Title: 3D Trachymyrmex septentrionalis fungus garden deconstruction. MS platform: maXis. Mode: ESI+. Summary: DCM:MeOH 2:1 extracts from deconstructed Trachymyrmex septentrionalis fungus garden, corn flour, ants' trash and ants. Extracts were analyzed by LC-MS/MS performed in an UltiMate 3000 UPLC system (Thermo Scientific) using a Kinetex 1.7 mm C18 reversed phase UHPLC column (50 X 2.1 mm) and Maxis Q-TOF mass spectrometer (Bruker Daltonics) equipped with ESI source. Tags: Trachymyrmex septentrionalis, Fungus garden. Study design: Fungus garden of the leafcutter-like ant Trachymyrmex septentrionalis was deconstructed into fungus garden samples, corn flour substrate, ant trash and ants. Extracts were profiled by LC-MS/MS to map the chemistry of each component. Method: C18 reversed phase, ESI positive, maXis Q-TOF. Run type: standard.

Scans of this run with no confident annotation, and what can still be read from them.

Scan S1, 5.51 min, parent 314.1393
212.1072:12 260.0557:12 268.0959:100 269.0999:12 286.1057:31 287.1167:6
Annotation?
The ion is C18H20NO4+. This scan alone may not settle the call.

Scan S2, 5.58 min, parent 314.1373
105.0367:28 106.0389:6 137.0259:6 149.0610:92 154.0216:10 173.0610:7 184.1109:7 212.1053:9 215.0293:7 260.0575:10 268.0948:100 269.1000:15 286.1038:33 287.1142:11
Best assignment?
The ion is C18H20NO4+. This scan alone may not settle the call.

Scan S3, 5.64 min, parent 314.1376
97.1073:7 107.0511:7 155.0134:5 184.1103:9 197.0886:5 202.1073:6 212.1069:22[C14H14NO+] 217.0255:6 230.1423:6 260.0561:11 268.0973:100[C16H14NO3+] 269.1067:5 286.1068:30[C16H16NO4+] 287.1084:6
What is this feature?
[M+H]+ of C18H19NO4, probably Coumarin 314, CCOC(=O)c1cc2cc3c4c(c2oc1=O)CCCN4CCC3.
Possible structures for C18H19NO4 [M+H]+ (probability): 90% Coumarin 314, CCOC(=O)c1cc2cc3c4c(c2oc1=O)CCCN4CCC3 | 10% none of these

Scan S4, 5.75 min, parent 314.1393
137.1020:6 145.0532:6 212.1042:14[C11H16O4+•] 213.1268:8[C15H17O+] 228.0832:6[C17H10N+] 260.0542:11 268.0971:100[C16H14NO3+] 269.0963:20 270.1026:12 280.1546:8 286.1016:14 286.1379:6 287.1122:14 300.0969:6
Annotation?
Likely formula C18H19NO4 ([M+H]+, ion C18H20NO4+). This scan alone may not settle the call.
Possible structures for C18H19NO4 [M+H]+ (probability): 35% Coumarin 314, CCOC(=O)c1cc2cc3c4c(c2oc1=O)CCCN4CCC3 | 3% ethyl N-benzoyl-tyrosinate, CCOC(=O)C(Cc1ccc(O)cc1)NC(=O)c1ccccc1 | 62% none of these

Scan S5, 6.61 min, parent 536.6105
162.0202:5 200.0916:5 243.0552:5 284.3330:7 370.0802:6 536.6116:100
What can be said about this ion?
Likely formula C37H77N ([M+H]+, ion C37H78N+).

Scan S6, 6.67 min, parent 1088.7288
127.0387:5[C6H7O3+] 209.0246:7 214.1645:5 245.1353:5 254.1127:6 261.0395:10 300.2891:19[C18H38NO2+] 342.2477:5 362.1233:5 431.2219:5 649.6152:6[C42H81O4+] 666.6362:100 667.6457:43 668.6455:26
Annotation?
Best ion formula, uncertain: C54H107NO18P+. Class: Sphingolipids.
Possible structures for C54H106NO18P [M+H]+ (probability): 15% MIPC t18:0/24:0, CCCCCCCCCCCCCCCCCCCCCCC(O)C(=O)NC(COP(=O)(O)OC1C(O)C(O)C(O)C(O)C1OC1OC(CO)C(O)C(O)C1O)C(O)C(O)CCCCCCCCCCCCCC | 85% none of these

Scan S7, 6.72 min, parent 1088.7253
261.0345:4 300.2886:15 301.2972:5 353.2255:5 469.3325:4 666.6424:100[C42H84NO4+] 667.5739:7 667.6483:36 668.6425:15
Annotation?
Best ion formula, uncertain: C54H107NO18P+.
Possible structures for C54H106NO18P [M+H]+ (probability): 15% MIPC t18:0/24:0, CCCCCCCCCCCCCCCCCCCCCCC(O)C(=O)NC(COP(=O)(O)OC1C(O)C(O)C(O)C(O)C1OC1OC(CO)C(O)C(O)C1O)C(O)C(O)CCCCCCCCCCCCCC | 85% none of these

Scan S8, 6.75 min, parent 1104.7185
266.2728:6 299.1702:6[C12H27O8+] 300.2911:14[C18H38NO2+] 445.0804:5 547.9955:6 637.5906:5 680.6541:16 681.6417:11[C43H85O5+] 682.6309:100[C42H85NO3P+] 683.6387:43 684.6281:9 684.6583:10 684.7372:5[C48H94N+] 798.4548:5
Annotation?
Likely formula C54H106NO19P ([M+H]+, ion C54H107NO19P+). This scan alone may not settle the call.
Possible structures for C54H106NO19P [M+H]+ (probability): 19% MIPC-D (C24), CCCCCCCCCCCCCCCCCCCCCC(O)C(O)C(=O)NC(COP(=O)(O)OC1C(O)C(O)C(O)C(O)C1OC1OC(CO)C(O)C(O)C1O)C(O)C(O)CCCCCCCCCCCCCC | 81% none of these

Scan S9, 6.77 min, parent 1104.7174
221.1253:9 261.0377:10[C6H14O9P+] 282.2771:18 300.2956:18 358.2890:10 421.2014:8 425.3807:8[C30H49O+] 445.0775:7 665.6176:14 680.6536:32 681.6479:15 682.6293:100[C42H85NO3P+] 683.6408:44 684.6275:16
Best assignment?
Likely formula C54H106NO19P ([M+H]+, ion C54H107NO19P+). This scan alone may not settle the call.
Possible structures for C54H106NO19P [M+H]+ (probability): 19% MIPC-D (C24), CCCCCCCCCCCCCCCCCCCCCC(O)C(O)C(=O)NC(COP(=O)(O)OC1C(O)C(O)C(O)C(O)C1OC1OC(CO)C(O)C(O)C1O)C(O)C(O)CCCCCCCCCCCCCC | 81% none of these

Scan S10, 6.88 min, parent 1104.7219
97.1027:13 137.1298:6 181.1398:6 232.0928:6 255.1498:7 265.8299:6 300.2868:9 664.6161:17 680.6462:15 681.6549:10 682.5345:9 682.6315:100[C42H85NO3P+] 683.6367:63 684.6431:16[C42H87NO3P+]
Best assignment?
Tentatively MIPC-D (C24), CCCCCCCCCCCCCCCCCCCCCC(O)C(O)C(=O)NC(COP(=O)(O)OC1C(O)C(O)C(O)C(O)C1OC1OC(CO)C(O)C(O)C1O)C(O)C(O)CCCCCCCCCCCCCC or a related isomer (C54H106NO19P, [M+H]+).
Possible structures for C54H106NO19P [M+H]+ (probability): 16% MIPC-D (C24), CCCCCCCCCCCCCCCCCCCCCC(O)C(O)C(=O)NC(COP(=O)(O)OC1C(O)C(O)C(O)C(O)C1OC1OC(CO)C(O)C(O)C1O)C(O)C(O)CCCCCCCCCCCCCC | 84% none of these

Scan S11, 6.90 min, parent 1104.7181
183.1522:5 239.1031:6 261.0456:5 265.2480:5 282.2809:10[C18H36NO+] 300.2801:6 445.0727:8 664.6212:9 680.6614:16 681.6610:9 682.6351:100[C42H84NO5+] 683.6356:50 684.6356:8 831.6077:6[C42H87O15+]
Best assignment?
Tentatively MIPC-D (C24), CCCCCCCCCCCCCCCCCCCCCC(O)C(O)C(=O)NC(COP(=O)(O)OC1C(O)C(O)C(O)C(O)C1OC1OC(CO)C(O)C(O)C1O)C(O)C(O)CCCCCCCCCCCCCC or a related isomer (C54H106NO19P, [M+H]+).
Possible structures for C54H106NO19P [M+H]+ (probability): 16% MIPC-D (C24), CCCCCCCCCCCCCCCCCCCCCC(O)C(O)C(=O)NC(COP(=O)(O)OC1C(O)C(O)C(O)C(O)C1OC1OC(CO)C(O)C(O)C1O)C(O)C(O)CCCCCCCCCCCCCC | 84% none of these

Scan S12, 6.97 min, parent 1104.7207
111.0836:6 282.2779:13 300.2872:10 301.3019:7 424.3694:5 649.9728:4 664.6227:9[C42H82NO4+] 665.6323:6 680.6527:26 681.6557:9 682.6334:100[C42H84NO5+] 683.6364:46 684.6498:10[C42H86NO5+] 685.6455:5
Best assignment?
Tentatively MIPC-D (C24), CCCCCCCCCCCCCCCCCCCCCC(O)C(O)C(=O)NC(COP(=O)(O)OC1C(O)C(O)C(O)C(O)C1OC1OC(CO)C(O)C(O)C1O)C(O)C(O)CCCCCCCCCCCCCC or a related isomer (C54H106NO19P, [M+H]+).
Possible structures for C54H106NO19P [M+H]+ (probability): 16% MIPC-D (C24), CCCCCCCCCCCCCCCCCCCCCC(O)C(O)C(=O)NC(COP(=O)(O)OC1C(O)C(O)C(O)C(O)C1OC1OC(CO)C(O)C(O)C1O)C(O)C(O)CCCCCCCCCCCCCC | 84% none of these

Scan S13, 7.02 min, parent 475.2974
175.0213:5 251.0455:100 252.0517:14 307.1093:86[C16H20O4P+] 308.1137:17 363.1732:51[C20H28O4P+] 364.1753:7
Identity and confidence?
Best ion formula, uncertain: C28H44O4P+. This spectrum alone may not be enough to confirm it.
Possible structures for C28H43O4P [M+H]+ (probability): 22% bis(2,4-ditert-butylphenyl) hydrogen phosphate, CC(C)(C)c1ccc(OP(=O)(O)Oc2ccc(C(C)(C)C)cc2C(C)(C)C)c(C(C)(C)C)c1 | 4% bis(3,5-ditert-butyl-4-hydroxyphenyl)phosphinic acid, CC(C)(C)c1cc(P(=O)(O)c2cc(C(C)(C)C)c(O)c(C(C)(C)C)c2)cc(C(C)(C)C)c1O | 3% CC(C)(C)c1cc(-c2cc(C(C)(C)C)cc(C(C)(C)C)c2OP(O)O)c(O)c(C(C)(C)C)c1 | 3% bis(3,5-ditert-butylphenyl) hydrogen phosphate, CC(C)(C)c1cc(OP(=O)(O)Oc2cc(C(C)(C)C)cc(C(C)(C)C)c2)cc(C(C)(C)C)c1 | 68% none of these

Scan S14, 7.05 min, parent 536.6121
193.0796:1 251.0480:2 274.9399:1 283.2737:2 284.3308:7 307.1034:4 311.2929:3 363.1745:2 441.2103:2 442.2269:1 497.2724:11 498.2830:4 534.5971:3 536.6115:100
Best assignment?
Best ion formula, uncertain: C37H78N+.

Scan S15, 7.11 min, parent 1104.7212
135.1195:5 283.2848:6 300.2963:9 442.3953:5 445.0728:4 664.5906:5[C41H78NO5+] 664.6385:6 680.6550:27[C43H86NO4+] 681.6496:10 682.5492:4[C36H76NO10+] 682.6342:100[C42H84NO5+] 683.6332:42 684.6525:12[C42H86NO5+] 854.9712:4
Annotation?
Tentatively MIPC-D (C24), CCCCCCCCCCCCCCCCCCCCCC(O)C(O)C(=O)NC(COP(=O)(O)OC1C(O)C(O)C(O)C(O)C1OC1OC(CO)C(O)C(O)C1O)C(O)C(O)CCCCCCCCCCCCCC or a related isomer (C54H106NO19P, [M+H]+).
Possible structures for C54H106NO19P [M+H]+ (probability): 16% MIPC-D (C24), CCCCCCCCCCCCCCCCCCCCCC(O)C(O)C(=O)NC(COP(=O)(O)OC1C(O)C(O)C(O)C(O)C1OC1OC(CO)C(O)C(O)C1O)C(O)C(O)CCCCCCCCCCCCCC | 84% none of these

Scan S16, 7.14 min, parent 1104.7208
282.2759:8 300.3006:7 664.6056:5[C38H83NO5P+] 680.6539:26 681.6538:10 682.6378:100[C42H84NO5+] 683.6439:30 684.6286:6
Best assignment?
Tentatively MIPC-D (C24), CCCCCCCCCCCCCCCCCCCCCC(O)C(O)C(=O)NC(COP(=O)(O)OC1C(O)C(O)C(O)C(O)C1OC1OC(CO)C(O)C(O)C1O)C(O)C(O)CCCCCCCCCCCCCC or a related isomer (C54H106NO19P, [M+H]+).
Possible structures for C54H106NO19P [M+H]+ (probability): 16% MIPC-D (C24), CCCCCCCCCCCCCCCCCCCCCC(O)C(O)C(=O)NC(COP(=O)(O)OC1C(O)C(O)C(O)C(O)C1OC1OC(CO)C(O)C(O)C1O)C(O)C(O)CCCCCCCCCCCCCC | 84% none of these

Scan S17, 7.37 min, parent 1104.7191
140.0686:5 261.0396:8 282.2735:10 300.2995:7 647.6246:6 664.6220:12 680.6558:29[C43H86NO4+] 681.6505:6 682.6362:100[C42H84NO5+] 683.5721:8 683.6334:56 684.6371:10 688.6208:7 905.2789:5
Which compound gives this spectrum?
Tentatively MIPC-D (C24), CCCCCCCCCCCCCCCCCCCCCC(O)C(O)C(=O)NC(COP(=O)(O)OC1C(O)C(O)C(O)C(O)C1OC1OC(CO)C(O)C(O)C1O)C(O)C(O)CCCCCCCCCCCCCC or a related isomer (C54H106NO19P, [M+H]+).
Possible structures for C54H106NO19P [M+H]+ (probability): 16% MIPC-D (C24), CCCCCCCCCCCCCCCCCCCCCC(O)C(O)C(=O)NC(COP(=O)(O)OC1C(O)C(O)C(O)C(O)C1OC1OC(CO)C(O)C(O)C1O)C(O)C(O)CCCCCCCCCCCCCC | 84% none of these

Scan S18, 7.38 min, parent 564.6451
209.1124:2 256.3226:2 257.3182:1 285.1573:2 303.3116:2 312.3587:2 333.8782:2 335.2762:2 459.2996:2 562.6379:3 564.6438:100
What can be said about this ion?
Best ion formula, uncertain: C39H82N+. This scan alone may not settle the call.

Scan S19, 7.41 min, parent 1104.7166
96.9206:5 100.0437:5 282.2766:12 299.1521:5 300.3033:4 326.2720:4[C19H36NO3+] 664.6267:11[C42H82NO4+] 665.6272:7 680.6486:17 681.6588:17 682.6372:100[C42H84NO5+] 683.6414:63 684.6427:21 685.6602:4
What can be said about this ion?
Tentatively MIPC-D (C24), CCCCCCCCCCCCCCCCCCCCCC(O)C(O)C(=O)NC(COP(=O)(O)OC1C(O)C(O)C(O)C(O)C1OC1OC(CO)C(O)C(O)C1O)C(O)C(O)CCCCCCCCCCCCCC or a related isomer (C54H106NO19P, [M+H]+).
Possible structures for C54H106NO19P [M+H]+ (probability): 17% MIPC-D (C24), CCCCCCCCCCCCCCCCCCCCCC(O)C(O)C(=O)NC(COP(=O)(O)OC1C(O)C(O)C(O)C(O)C1OC1OC(CO)C(O)C(O)C1O)C(O)C(O)CCCCCCCCCCCCCC | 83% none of these

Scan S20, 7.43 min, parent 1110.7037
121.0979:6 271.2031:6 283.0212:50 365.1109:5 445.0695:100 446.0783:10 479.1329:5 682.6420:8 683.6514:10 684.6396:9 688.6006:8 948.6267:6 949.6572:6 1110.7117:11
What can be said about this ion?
Best ion formula, uncertain: C54H106NNaO18P+. This scan alone may not settle the call.

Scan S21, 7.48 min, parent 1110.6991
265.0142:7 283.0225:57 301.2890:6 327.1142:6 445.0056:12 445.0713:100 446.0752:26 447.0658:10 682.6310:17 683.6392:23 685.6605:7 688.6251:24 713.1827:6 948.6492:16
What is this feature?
Best ion formula, uncertain: C54H106NNaO18P+.

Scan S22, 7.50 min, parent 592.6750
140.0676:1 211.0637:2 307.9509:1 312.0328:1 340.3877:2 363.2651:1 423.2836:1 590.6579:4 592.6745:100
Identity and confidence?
Best ion formula, uncertain: C41H86N+.

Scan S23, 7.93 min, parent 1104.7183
226.9499:6 282.2817:9[C18H36NO+] 283.0146:5 300.2481:5 300.2892:8[C18H38NO2+] 646.6143:5[C42H80NO3+] 664.6313:10 665.6046:5[C42H82O3P+] 680.6566:23[C43H86NO4+] 681.6593:17 682.6348:100[C42H84NO5+] 683.6385:44 684.6440:14 942.6547:4[C51H92NO14+]
What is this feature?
Tentatively MIPC-D (C24), CCCCCCCCCCCCCCCCCCCCCC(O)C(O)C(=O)NC(COP(=O)(O)OC1C(O)C(O)C(O)C(O)C1OC1OC(CO)C(O)C(O)C1O)C(O)C(O)CCCCCCCCCCCCCC or a related isomer (C54H106NO19P, [M+H]+).
Possible structures for C54H106NO19P [M+H]+ (probability): 16% MIPC-D (C24), CCCCCCCCCCCCCCCCCCCCCC(O)C(O)C(=O)NC(COP(=O)(O)OC1C(O)C(O)C(O)C(O)C1OC1OC(CO)C(O)C(O)C1O)C(O)C(O)CCCCCCCCCCCCCC | 84% none of these

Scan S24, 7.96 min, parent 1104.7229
282.2805:13[C18H36NO+] 300.2924:5[C18H38NO2+] 301.2966:5 445.0682:4 663.6415:5 664.6252:10[C42H82NO4+] 680.6628:16 681.6503:14 682.5594:6 682.6346:100[C42H84NO5+] 683.6449:50 684.6423:14[C42H87NO3P+]
What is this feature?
Tentatively MIPC-D (C24), CCCCCCCCCCCCCCCCCCCCCC(O)C(O)C(=O)NC(COP(=O)(O)OC1C(O)C(O)C(O)C(O)C1OC1OC(CO)C(O)C(O)C1O)C(O)C(O)CCCCCCCCCCCCCC or a related isomer (C54H106NO19P, [M+H]+).
Possible structures for C54H106NO19P [M+H]+ (probability): 17% MIPC-D (C24), CCCCCCCCCCCCCCCCCCCCCC(O)C(O)C(=O)NC(COP(=O)(O)OC1C(O)C(O)C(O)C(O)C1OC1OC(CO)C(O)C(O)C1O)C(O)C(O)CCCCCCCCCCCCCC | 83% none of these

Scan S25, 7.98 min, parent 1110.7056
228.1291:7 283.0175:36 285.0259:8[C11H9O9+] 324.0496:6 445.0691:100 446.0750:13 680.5872:7[C41H78NO6+] 682.6434:18 683.6626:16 684.6411:19 688.6230:18 948.6597:14 949.6376:7 1110.6945:13
Which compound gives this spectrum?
Best ion formula, uncertain: C54H106NNaO18P+. Class: Sphingolipids. This scan alone may not settle the call.

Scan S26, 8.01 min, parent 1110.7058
218.8661:6 226.9510:7 283.0179:58 284.0244:6 437.2365:6 445.0720:100 446.0865:15 682.6121:9[C43H81NNaO3+] 683.5914:7 683.6299:8 684.6392:22 948.6572:11 949.6401:6 1110.7190:14[precursor]
Which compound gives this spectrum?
Best ion formula, uncertain: C54H106NNaO18P+. Class: Sphingolipids. This scan alone may not settle the call.

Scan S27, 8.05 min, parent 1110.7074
241.1870:7 283.0191:62[C6H13NaO9P+] 445.0267:8 445.0714:100 447.0743:10 682.6275:11 683.6398:18[C46H83O3+] 684.6681:10 685.6492:7 688.6144:14 689.6281:13[C41H85O7+] 690.6026:7 948.6442:18 1110.7024:31[precursor]
What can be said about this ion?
Best ion formula, uncertain: C54H106NNaO18P+. This scan alone may not settle the call.

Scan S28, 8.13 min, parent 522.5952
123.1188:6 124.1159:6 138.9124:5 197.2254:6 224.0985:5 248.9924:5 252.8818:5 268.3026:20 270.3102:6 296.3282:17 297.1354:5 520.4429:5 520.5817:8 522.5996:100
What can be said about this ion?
Best ion formula, uncertain: C36H76N+.

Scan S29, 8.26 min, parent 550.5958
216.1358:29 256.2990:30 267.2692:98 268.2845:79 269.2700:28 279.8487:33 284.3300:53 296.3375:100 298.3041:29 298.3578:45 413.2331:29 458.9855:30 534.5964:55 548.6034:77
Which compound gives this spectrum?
Best ion formula, uncertain: C37H76NO+. This scan alone may not settle the call.
